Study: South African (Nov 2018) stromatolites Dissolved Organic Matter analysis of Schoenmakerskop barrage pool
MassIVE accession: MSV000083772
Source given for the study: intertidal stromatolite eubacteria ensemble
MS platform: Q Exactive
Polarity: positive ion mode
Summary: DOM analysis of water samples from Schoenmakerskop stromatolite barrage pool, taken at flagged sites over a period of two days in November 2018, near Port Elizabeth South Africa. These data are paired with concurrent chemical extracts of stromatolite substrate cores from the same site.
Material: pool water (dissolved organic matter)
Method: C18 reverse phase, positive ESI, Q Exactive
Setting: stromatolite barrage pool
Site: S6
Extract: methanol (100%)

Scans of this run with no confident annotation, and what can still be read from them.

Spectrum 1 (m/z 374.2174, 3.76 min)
84.0808 Th, 11; 91.0542 Th, 13; 93.0698 Th, 54 C7H9+; 95.0491 Th, 12; 111.0803 Th, 59 C7H11O+; 121.0646 Th, 13; 139.0752 Th, 26 C8H11O2+; 144.1018 Th, 101 C7H14NO2+; 162.1124 Th, 23 C7H16NO3+; 213.1116 Th, 11; 218.1388 Th, 13; 236.1491 Th, 555 C10H22NO5+; 269.1378 Th, 12; 339.1077 Th, 14; 356.1178 Th, 12; 356.1562 Th, 15; 356.2077 Th, 230; 374.2181 Th, 999 precursor
Call: Tentatively the lipid LDGTS 8:2;O (C18H31NO7, [M+H]+). Estimated probability 0.54.

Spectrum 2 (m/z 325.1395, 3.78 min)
81.0336 Th, 122 C5H5O+; 95.0491 Th, 23; 99.0440 Th, 83 C5H7O2+; 109.0648 Th, 27; 117.0547 Th, 23; 124.0756 Th, 40 C7H10NO+; 173.0956 Th, 25; 175.0872 Th, 57 C10H11N2O+; 191.0814 Th, 999 C10H11N2O2+; 215.1040 Th, 27; 219.0998 Th, 24; 261.1140 Th, 34; 279.1278 Th, 22; 279.1707 Th, 23; 289.1149 Th, 43; 307.1296 Th, 398 C15H19N2O5+; 307.1668 Th, 65; 325.1443 Th, 159
Call: Likely Quinoxalinedione + 2Methyl +, Cc1cc2[nH]c(=O)c(=O)n(CC(O)C(O)C(O)CO)c2cc1C or a close isomer (C15H20N2O6, [M+H]+). Estimated probability 0.74.
Candidates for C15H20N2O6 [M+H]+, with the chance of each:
  26% Quinoxalinedione + 2Methyl +, Cc1cc2[nH]c(=O)c(=O)n(CC(O)C(O)C(O)CO)c2cc1C
  74% not listed

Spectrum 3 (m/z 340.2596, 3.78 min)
84.0808 Th, 131 C5H10N+; 96.0807 Th, 183 C6H10N+; 99.0441 Th, 127 C5H7O2+; 114.0912 Th, 184 C6H12NO+; 209.1647 Th, 512 C12H21N2O+; 227.1755 Th, 195 C12H23N2O2+; 276.1258 Th, 151; 277.1078 Th, 134; 296.1367 Th, 122; 304.1194 Th, 156; 305.1024 Th, 185; 305.1389 Th, 147; 322.1371 Th, 202; 322.1754 Th, 204; 322.2481 Th, 999 C18H32N3O2+; 323.1093 Th, 244; 323.1444 Th, 384; 340.2598 Th, 790 precursor
Call: Likely formula C18H33N3O3 ([M+H]+, ion C18H34N3O3+). Estimated probability 0.72.

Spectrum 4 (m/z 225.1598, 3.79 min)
95.0491 Th, 12; 98.0600 Th, 138 C5H8NO+; 99.0440 Th, 17 C5H7O2+; 109.0647 Th, 13; 119.0855 Th, 17 C9H11+; 123.0803 Th, 18; 125.0596 Th, 18 C7H9O2+; 140.1069 Th, 361 C8H14NO+; 154.1589 Th, 15 C10H20N+; 161.0961 Th, 14; 163.1115 Th, 15 C11H15O+; 165.0907 Th, 14; 179.0697 Th, 12; 179.1062 Th, 13; 181.0755 Th, 21; 207.1011 Th, 14; 207.1382 Th, 12; 225.1597 Th, 999 precursor
Call: Likely formula C12H20N2O2 ([M+H]+, ion C12H21N2O2+). Estimated probability 0.82.
Candidates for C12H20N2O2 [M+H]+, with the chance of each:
  11% 1-[4-(2-oxopyrrolidin-1-yl)butyl]pyrrolidin-2-one, O=C1CCCN1CCCCN1CCCC1=O
  6% N-[4-[[(E)-but-2-enoyl]amino]butyl]but-2-enamide, CC=CC(=O)NCCCCNC(=O)C=CC
  83% not listed

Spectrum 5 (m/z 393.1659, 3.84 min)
227.1041 Th, 37; 259.1057 Th, 42; 260.0909 Th, 41 C14H14NO4+; 301.1176 Th, 381 C16H17N2O4+; 302.1023 Th, 121 C16H16NO5+; 311.1283 Th, 50; 315.0952 Th, 45; 319.1286 Th, 842 C16H19N2O5+; 329.1401 Th, 70; 333.1424 Th, 39; 347.1118 Th, 39 C18H19O7+; 347.1546 Th, 54; 357.1358 Th, 60; 361.1029 Th, 43; 361.1396 Th, 669 C18H21N2O6+; 375.1128 Th, 79; 375.1567 Th, 137; 393.1650 Th, 999 precursor
Call: Best ion formula, uncertain: C19H25N2O7+. Estimated probability 0.79.

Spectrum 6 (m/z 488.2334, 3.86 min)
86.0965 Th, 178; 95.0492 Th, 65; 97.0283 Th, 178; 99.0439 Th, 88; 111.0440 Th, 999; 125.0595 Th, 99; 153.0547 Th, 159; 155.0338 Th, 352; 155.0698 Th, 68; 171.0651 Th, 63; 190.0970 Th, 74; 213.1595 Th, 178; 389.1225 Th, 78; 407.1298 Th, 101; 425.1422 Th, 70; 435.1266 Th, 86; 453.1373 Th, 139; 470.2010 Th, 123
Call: Low-mass fragments fit 171.0651 C8H11O4+, 155.0698 C8H11O3+, 155.0338 C7H7O4+, 153.0547 C8H9O3+, 125.0595 C7H9O2+, 111.0440 C6H7O2+, 99.0439 C5H7O2+, 97.0283 C5H5O2+, 95.0492 C6H7O+, 86.0965 C5H12N+. Commonly read as 86.0965 (leucine or isoleucine immonium), though other structures fit.

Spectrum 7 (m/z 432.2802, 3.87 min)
87.0441 Th, 53 C4H7O2+; 89.0597 Th, 999 C4H9O2+; 131.0702 Th, 23; 133.0857 Th, 692; 175.0965 Th, 11; 177.1119 Th, 196 C8H17O4+; 221.1383 Th, 35; 283.1747 Th, 13; 327.2007 Th, 19; 371.2273 Th, 21; 415.2533 Th, 179 C18H39O10+
Call: Likely Nonaethylene glycol, OCCOCCOCCOCCOCCOCCOCCOCCOCCO (C18H38O10, [M+NH4]+). Estimated probability 0.88.
Candidates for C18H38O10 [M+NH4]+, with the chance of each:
  88% Nonaethylene glycol, OCCOCCOCCOCCOCCOCCOCCOCCOCCO
  12% not listed

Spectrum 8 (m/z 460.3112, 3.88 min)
86.0964 Th, 47; 87.0440 Th, 56 C4H7O2+; 89.0597 Th, 999 C4H9O2+; 133.0859 Th, 880; 177.1121 Th, 311 C8H17O4+; 213.1597 Th, 71; 221.1381 Th, 55 C10H21O5+; 236.1494 Th, 41 C10H22NO5+; 283.1748 Th, 42 C12H27O7+; 327.2014 Th, 51 C14H31O8+; 361.1277 Th, 38; 371.2265 Th, 38; 379.1403 Th, 43; 407.1313 Th, 76; 415.2537 Th, 410 C18H39O10+; 425.1466 Th, 66; 442.1515 Th, 42; 460.3118 Th, 99 precursor
Call: [M+NH4]+ of C20H42O10; best candidate, uncertain: PEG-10EO, CCOCCOCCOCCOCCOCCOCCOCCOCCOCCO. Estimated probability 0.52.
Candidates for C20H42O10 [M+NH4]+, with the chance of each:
  52% PEG-10EO, CCOCCOCCOCCOCCOCCOCCOCCOCCOCCO
  48% not listed

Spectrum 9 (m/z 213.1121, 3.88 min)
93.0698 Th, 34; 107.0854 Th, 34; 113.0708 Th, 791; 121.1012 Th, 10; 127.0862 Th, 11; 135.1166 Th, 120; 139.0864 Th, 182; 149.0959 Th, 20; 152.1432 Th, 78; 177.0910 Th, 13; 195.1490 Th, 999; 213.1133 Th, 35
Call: The ion is C11H17O4+. This scan alone may not settle the call. Some main peaks are unassigned, so the spectrum may be mixed.

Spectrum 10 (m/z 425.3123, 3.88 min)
109.0648 Th, 13; 111.0440 Th, 13; 113.0708 Th, 101 C5H9N2O+; 135.0806 Th, 12; 135.1169 Th, 12; 139.0863 Th, 26; 195.1490 Th, 186 C11H19N2O+; 213.1596 Th, 999 C11H21N2O2+; 229.0857 Th, 12; 255.1016 Th, 14; 301.1081 Th, 12; 315.1229 Th, 18; 343.1180 Th, 21; 361.1286 Th, 21; 379.1405 Th, 16; 389.1189 Th, 19; 407.1289 Th, 29; 407.1851 Th, 18
Call: Best ion formula, uncertain: C22H41N4O4+. Estimated probability 0.82.

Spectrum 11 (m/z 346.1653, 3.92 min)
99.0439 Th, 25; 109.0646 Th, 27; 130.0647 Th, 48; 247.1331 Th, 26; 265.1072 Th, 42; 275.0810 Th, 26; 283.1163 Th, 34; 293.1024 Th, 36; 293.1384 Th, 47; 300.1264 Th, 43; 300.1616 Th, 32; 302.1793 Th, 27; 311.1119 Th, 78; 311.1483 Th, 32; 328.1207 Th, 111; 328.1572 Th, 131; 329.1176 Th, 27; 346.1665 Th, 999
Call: Low-mass fragments fit 130.0647 C9H8N+, 109.0646 C7H9O+, 99.0439 C5H7O2+. Commonly read as 130.0647 (indole methylene), though other structures fit.

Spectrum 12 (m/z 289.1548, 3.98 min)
201.1392 Th, 18; 214.1091 Th, 23; 227.1191 Th, 27; 229.0967 Th, 28; 229.1337 Th, 202 C14H17N2O+; 230.1178 Th, 37 C14H16NO2+; 242.1044 Th, 22; 243.1124 Th, 86 C14H15N2O2+; 243.1511 Th, 23; 245.1295 Th, 80; 245.1662 Th, 20; 253.0977 Th, 18; 257.1284 Th, 792 C15H17N2O2+; 261.1246 Th, 17; 271.0732 Th, 23; 271.1076 Th, 295; 271.1437 Th, 143 C16H19N2O2+; 289.1550 Th, 999 precursor
Call: [M+H]+ of C16H20N2O3; best candidate, uncertain: COC(=O)c1ccc(C)cc1C1=NC(C)(C(C)C)C(=O)N1. Estimated probability 0.59.
Candidates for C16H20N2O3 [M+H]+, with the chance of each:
  59% COC(=O)c1ccc(C)cc1C1=NC(C)(C(C)C)C(=O)N1
  16% Imazamethabenz methyl (meta), COC(=O)c1cc(C)ccc1C1=NC(C)(C(C)C)C(=O)N1
  6% Rollipyrrole, C=CC1=C(C)C(=O)NC1(C=C1NC(=O)C(CC)=C1C)OC
  4% CCC1=C(C)C(=O)NC1=Cc1[nH]c(C)c(C(=O)OC)c1C
  15% not listed

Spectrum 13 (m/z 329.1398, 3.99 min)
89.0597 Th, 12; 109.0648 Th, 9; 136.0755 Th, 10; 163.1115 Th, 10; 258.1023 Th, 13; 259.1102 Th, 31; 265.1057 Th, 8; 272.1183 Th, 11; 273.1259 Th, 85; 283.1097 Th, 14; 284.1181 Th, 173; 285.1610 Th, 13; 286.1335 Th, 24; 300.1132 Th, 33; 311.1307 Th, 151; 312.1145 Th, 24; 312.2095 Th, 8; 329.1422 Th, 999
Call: Mass differences fit HNCO to 286.1335, CH3NO to 284.1181. Low-mass fragments fit 163.1115 C11H15O+, 136.0755 C8H10NO+, 89.0597 C4H9O2+.

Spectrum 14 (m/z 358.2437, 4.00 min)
86.0965 Th, 41; 87.0440 Th, 31; 89.0597 Th, 754 C4H9O2+; 103.0753 Th, 999 C5H11O2+; 111.0442 Th, 33; 133.0858 Th, 567; 147.1015 Th, 442 C7H15O3+; 177.1120 Th, 160 C8H17O4+; 277.1068 Th, 39; 295.1178 Th, 38; 305.1014 Th, 35; 305.1384 Th, 37; 323.1120 Th, 76; 323.1487 Th, 35; 340.1212 Th, 107; 340.1581 Th, 59; 341.1231 Th, 43; 341.2170 Th, 379 C15H33O8+
Call: Likely COCCOCCOCCOCCOCCOCCOCCO (C15H32O8, [M+NH4]+). Estimated probability 0.74.
Candidates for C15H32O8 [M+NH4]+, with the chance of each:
  74% COCCOCCOCCOCCOCCOCCOCCO
  26% not listed

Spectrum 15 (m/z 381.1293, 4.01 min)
243.0780 Th, 116; 257.0911 Th, 108 C14H13N2O3+; 261.0881 Th, 73; 267.0761 Th, 422 C15H11N2O3+; 285.0867 Th, 960 C15H13N2O4+; 287.1025 Th, 78 C15H15N2O4+; 289.0811 Th, 183 C14H13N2O5+; 295.0710 Th, 129 C16H11N2O4+; 303.0966 Th, 125 C15H15N2O5+; 313.0816 Th, 940 C16H13N2O5+; 321.1066 Th, 124; 321.1799 Th, 85; 331.0922 Th, 999 C16H15N2O6+; 339.1183 Th, 127 C15H19N2O7+; 349.1024 Th, 85 C16H17N2O7+; 351.1913 Th, 90; 363.1149 Th, 98; 381.1255 Th, 159 precursor
Call: Likely formula C17H20N2O8 ([M+H]+, ion C17H21N2O8+). Estimated probability 0.86.

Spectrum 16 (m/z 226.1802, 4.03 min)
120.0807 Th, 75 C8H10N+; 124.0757 Th, 14 C7H10NO+; 128.0705 Th, 40 C6H10NO2+; 138.0911 Th, 25 C8H12NO+; 145.0520 Th, 14; 148.0748 Th, 9; 166.0857 Th, 43; 166.1589 Th, 202 C11H20N+; 180.1008 Th, 55; 181.0874 Th, 8; 184.0968 Th, 12; 185.1000 Th, 9; 194.0807 Th, 20; 198.1116 Th, 8; 208.0953 Th, 26; 209.0803 Th, 11; 209.1165 Th, 11; 226.1800 Th, 999 precursor
Call: Best ion formula, uncertain: C13H24NO2+. Estimated probability 0.85.

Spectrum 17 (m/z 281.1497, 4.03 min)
161.0960 Th, 36; 175.0744 Th, 32; 175.1108 Th, 33; 189.0894 Th, 35; 202.0733 Th, 116 C11H10N2O2+•; 203.0832 Th, 61; 203.1175 Th, 52 C12H15N2O+; 206.1046 Th, 59; 213.1022 Th, 69 C13H13N2O+; 217.0829 Th, 32; 217.1197 Th, 35; 231.1128 Th, 380 C13H15N2O2+; 245.1179 Th, 37; 249.1233 Th, 999 C13H17N2O3+; 263.0931 Th, 33; 263.1353 Th, 59; 263.1753 Th, 76; 281.1491 Th, 403 precursor
Call: Best ion formula, uncertain: C14H21N2O4+. Estimated probability 0.70.

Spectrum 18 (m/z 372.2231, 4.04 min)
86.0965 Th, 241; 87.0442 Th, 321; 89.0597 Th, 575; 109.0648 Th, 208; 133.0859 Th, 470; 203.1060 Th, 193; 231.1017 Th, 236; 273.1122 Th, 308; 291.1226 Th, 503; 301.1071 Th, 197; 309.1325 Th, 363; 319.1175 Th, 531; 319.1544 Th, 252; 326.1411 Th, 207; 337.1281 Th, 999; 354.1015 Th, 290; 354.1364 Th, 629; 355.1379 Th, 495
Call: The ion is C15H34NO9+. This scan alone may not settle the call.

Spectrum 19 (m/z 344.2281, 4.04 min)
87.0441 Th, 999 C4H7O2+; 89.0598 Th, 41 C4H9O2+; 95.0492 Th, 21; 113.0599 Th, 17; 131.0702 Th, 66 C6H11O3+; 144.1018 Th, 24; 157.0861 Th, 29; 175.0965 Th, 279 C8H15O4+; 263.1496 Th, 84 C12H23O6+; 281.1013 Th, 18; 291.1228 Th, 26; 309.0970 Th, 26; 309.1340 Th, 34; 316.1623 Th, 17; 326.1070 Th, 24; 326.1458 Th, 55; 327.1024 Th, 18; 327.1640 Th, 31
Call: [M+NH4]+ of C14H30O8; best candidate, uncertain: heptaethylene glycol, OCCOCCOCCOCCOCCOCCOCCO. Estimated probability 0.67.
Candidates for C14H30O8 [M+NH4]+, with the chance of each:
  67% heptaethylene glycol, OCCOCCOCCOCCOCCOCCOCCO
  33% not listed

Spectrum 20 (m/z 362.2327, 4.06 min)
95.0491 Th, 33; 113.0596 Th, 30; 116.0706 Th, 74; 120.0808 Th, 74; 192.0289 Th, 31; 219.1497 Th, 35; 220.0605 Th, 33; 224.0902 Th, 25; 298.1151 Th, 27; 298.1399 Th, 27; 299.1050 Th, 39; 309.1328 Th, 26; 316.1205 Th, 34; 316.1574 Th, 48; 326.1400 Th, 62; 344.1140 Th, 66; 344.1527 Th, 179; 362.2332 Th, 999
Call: Best ion formula, uncertain: C21H32NO4+. This spectrum alone may not be enough to confirm it.

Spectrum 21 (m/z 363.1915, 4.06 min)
211.1120 Th, 52 C15H15O+; 229.1332 Th, 50 C14H17N2O+; 253.1236 Th, 47; 257.1289 Th, 674 C15H17N2O2+; 271.1382 Th, 59; 281.1248 Th, 60; 285.1171 Th, 55; 289.1165 Th, 53; 299.1386 Th, 709 C17H19N2O3+; 316.1419 Th, 56; 317.1436 Th, 101; 327.1252 Th, 52; 331.1289 Th, 69; 331.1648 Th, 829 C18H23N2O4+; 345.1033 Th, 70; 345.1399 Th, 239; 345.1812 Th, 75 C19H25N2O4+; 363.1931 Th, 999 precursor
Call: Best ion formula, uncertain: C19H27N2O5+. Estimated probability 0.61.

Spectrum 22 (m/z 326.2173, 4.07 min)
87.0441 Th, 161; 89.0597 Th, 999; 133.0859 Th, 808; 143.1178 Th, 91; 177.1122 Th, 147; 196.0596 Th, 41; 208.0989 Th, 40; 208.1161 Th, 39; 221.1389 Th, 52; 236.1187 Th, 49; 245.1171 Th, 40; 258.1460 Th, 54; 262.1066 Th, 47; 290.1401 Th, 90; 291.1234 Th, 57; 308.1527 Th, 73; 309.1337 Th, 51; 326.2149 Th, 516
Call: Ranked ion formulas (unconfirmed): C14H32NO7+, score 0.57. Assuming C14H32NO7+: peaks explained: 221.1389 C10H21O5+, 177.1122 C8H17O4+, 89.0597 C4H9O2+, 87.0441 C4H7O2+.

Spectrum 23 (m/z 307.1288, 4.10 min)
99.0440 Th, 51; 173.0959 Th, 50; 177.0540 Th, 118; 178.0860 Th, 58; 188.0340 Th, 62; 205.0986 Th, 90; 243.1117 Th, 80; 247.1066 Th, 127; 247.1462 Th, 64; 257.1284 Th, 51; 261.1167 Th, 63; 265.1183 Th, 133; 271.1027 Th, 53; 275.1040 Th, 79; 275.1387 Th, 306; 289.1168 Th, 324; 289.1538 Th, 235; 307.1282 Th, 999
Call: Best ion formula, uncertain: C15H19N2O5+.

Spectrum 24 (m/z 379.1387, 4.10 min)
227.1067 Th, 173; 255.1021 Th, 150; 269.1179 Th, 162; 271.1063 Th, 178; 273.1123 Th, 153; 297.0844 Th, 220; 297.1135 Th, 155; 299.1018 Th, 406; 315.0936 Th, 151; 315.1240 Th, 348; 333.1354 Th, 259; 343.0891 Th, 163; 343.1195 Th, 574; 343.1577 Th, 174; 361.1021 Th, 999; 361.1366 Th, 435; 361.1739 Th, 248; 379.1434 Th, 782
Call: Unknown.

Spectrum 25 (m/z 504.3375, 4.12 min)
83.0492 Th, 233 C5H7O+; 86.0964 Th, 262; 87.0441 Th, 218 C4H7O2+; 89.0597 Th, 999 C4H9O2+; 95.0490 Th, 244 C6H7O+; 109.0646 Th, 235 C7H9O+; 111.0440 Th, 266 C6H7O2+; 123.0805 Th, 233; 125.0597 Th, 237 C7H9O2+; 129.0544 Th, 268 C6H9O3+; 133.0858 Th, 906; 135.0806 Th, 244; 147.0651 Th, 389 C6H11O4+; 177.1120 Th, 230 C8H17O4+; 204.1232 Th, 317 C9H18NO4+; 459.2792 Th, 257 C20H43O11+; 486.1259 Th, 535; 486.2094 Th, 215
Call: The ion is C22H50NO11+. This scan alone may not settle the call. Estimated probability 0.95.
